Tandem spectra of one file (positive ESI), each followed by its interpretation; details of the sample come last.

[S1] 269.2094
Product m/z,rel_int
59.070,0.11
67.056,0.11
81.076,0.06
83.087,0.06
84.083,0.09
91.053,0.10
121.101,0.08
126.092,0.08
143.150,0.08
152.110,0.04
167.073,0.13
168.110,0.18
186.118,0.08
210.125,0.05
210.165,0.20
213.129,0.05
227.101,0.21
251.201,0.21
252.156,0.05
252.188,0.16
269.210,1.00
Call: Tentative composition C16H29O3+. Another ion of the same compound would help confirm this. RT = 202 s

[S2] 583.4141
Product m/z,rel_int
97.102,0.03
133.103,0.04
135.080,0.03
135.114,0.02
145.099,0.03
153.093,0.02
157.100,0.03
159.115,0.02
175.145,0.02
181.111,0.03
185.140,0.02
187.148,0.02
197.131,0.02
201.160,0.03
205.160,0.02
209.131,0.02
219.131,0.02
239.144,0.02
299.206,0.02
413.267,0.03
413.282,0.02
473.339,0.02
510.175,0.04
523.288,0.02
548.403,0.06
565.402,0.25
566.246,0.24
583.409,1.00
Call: Low-mass fragments fit 133.103 C10H13+, 97.102 C7H13+. No formula scored well. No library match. RT = 208 s

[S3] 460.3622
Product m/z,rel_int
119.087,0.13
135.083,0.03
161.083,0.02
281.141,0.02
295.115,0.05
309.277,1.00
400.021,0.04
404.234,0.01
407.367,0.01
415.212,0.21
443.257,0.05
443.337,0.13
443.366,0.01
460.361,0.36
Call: Precursor loses NH3 to 443.337. Tentative formulas, best first: C25H50NO6+, score 0.52. If right, neutral C25H46O6, [M+NH4]+. Assuming C25H50NO6+: fragment formulas: 443.337 C25H47O6+, 309.277 C20H37O2+. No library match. RT = 211 s

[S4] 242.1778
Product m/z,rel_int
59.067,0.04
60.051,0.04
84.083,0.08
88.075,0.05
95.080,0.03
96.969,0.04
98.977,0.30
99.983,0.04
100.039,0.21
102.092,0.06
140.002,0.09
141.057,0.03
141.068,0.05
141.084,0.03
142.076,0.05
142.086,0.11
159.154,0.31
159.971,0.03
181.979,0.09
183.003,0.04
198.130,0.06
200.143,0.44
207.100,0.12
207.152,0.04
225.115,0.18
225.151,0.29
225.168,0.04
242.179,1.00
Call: No formula scored well. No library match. RT = 213 s

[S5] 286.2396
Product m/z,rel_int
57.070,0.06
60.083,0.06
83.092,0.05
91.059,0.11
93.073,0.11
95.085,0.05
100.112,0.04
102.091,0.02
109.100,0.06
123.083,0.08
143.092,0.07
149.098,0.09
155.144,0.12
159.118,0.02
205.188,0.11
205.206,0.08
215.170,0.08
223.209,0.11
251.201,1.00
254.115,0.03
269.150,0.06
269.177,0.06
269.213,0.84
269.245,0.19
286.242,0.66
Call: Precursor loses NH3 to 269.213. Low-mass fragments fit 57.070 C4H9+. No formula scored well. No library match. RT = 218 s

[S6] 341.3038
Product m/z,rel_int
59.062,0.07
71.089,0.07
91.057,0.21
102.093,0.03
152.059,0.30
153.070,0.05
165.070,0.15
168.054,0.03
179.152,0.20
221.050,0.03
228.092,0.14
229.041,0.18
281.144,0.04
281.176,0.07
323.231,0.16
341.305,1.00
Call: Tentative composition C21H41O3+. This spectrum alone may not be enough to confirm it. RT = 218 s

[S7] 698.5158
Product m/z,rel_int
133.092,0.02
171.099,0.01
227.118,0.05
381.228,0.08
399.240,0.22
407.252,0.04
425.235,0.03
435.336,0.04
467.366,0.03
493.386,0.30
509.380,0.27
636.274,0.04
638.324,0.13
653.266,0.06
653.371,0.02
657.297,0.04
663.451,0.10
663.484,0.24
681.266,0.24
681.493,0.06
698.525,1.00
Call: Precursor loses NH3 to 681.493, H2O + NH3 to 663.484. No formula scored well. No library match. RT = 219 s

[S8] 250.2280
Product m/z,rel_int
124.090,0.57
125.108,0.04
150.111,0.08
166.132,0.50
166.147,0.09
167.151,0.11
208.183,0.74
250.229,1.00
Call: Precursor loses C3H6 to 208.183. Low-mass fragments fit 125.108 C7H13N2+. No formula scored well. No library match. RT = 231 s

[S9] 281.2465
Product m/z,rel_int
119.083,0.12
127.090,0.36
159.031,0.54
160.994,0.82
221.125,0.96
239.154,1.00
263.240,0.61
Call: C18H33O2+; most likely C18H32O2 as [M+H]+. No structure assigned. RT = 231 s

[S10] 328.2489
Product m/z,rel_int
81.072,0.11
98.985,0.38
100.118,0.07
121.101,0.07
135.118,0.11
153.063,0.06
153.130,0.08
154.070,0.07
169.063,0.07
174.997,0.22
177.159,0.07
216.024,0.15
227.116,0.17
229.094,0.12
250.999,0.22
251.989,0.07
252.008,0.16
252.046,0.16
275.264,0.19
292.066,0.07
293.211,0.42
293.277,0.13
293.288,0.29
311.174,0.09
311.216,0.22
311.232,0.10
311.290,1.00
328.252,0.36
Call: Low-mass fragments fit 135.118 C10H15+, 121.101 C9H13+. No formula scored well. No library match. RT = 235 s

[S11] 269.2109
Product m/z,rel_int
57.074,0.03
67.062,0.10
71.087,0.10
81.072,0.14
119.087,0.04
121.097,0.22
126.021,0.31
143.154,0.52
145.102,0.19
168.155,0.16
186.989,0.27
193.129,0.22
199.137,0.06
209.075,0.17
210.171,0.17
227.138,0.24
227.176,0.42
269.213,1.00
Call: No formula scored well. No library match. RT = 235 s

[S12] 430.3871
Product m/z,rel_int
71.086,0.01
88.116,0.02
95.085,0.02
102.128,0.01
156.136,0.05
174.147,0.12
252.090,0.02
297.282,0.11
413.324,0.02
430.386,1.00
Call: Composition C25H52NO4+; not identified further. This scan alone may not settle the call. RT = 236 s

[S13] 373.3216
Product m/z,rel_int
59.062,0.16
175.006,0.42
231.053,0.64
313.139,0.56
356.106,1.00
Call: Tentative composition C22H43O4+. What was isolated is the M+2 isotope of that ion. RT = 246 s

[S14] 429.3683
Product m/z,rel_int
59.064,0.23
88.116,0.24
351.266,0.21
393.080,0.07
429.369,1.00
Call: Tentative composition C24H49N2O4+. Another ion of the same compound would help confirm this. RT = 247 s

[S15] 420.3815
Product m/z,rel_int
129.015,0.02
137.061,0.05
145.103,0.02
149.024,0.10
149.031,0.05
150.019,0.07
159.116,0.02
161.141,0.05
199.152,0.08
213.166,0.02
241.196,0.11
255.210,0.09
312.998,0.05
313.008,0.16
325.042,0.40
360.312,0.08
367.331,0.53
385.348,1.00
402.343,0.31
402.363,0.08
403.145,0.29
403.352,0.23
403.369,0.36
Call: Composition C27H50NO2+; not identified further. RT = 264 s

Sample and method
Organism: Homo sapiens
Material: white adipose tissue
Dose: 1 uM
Method: positive ion mode
Time: 7 days
Dataset: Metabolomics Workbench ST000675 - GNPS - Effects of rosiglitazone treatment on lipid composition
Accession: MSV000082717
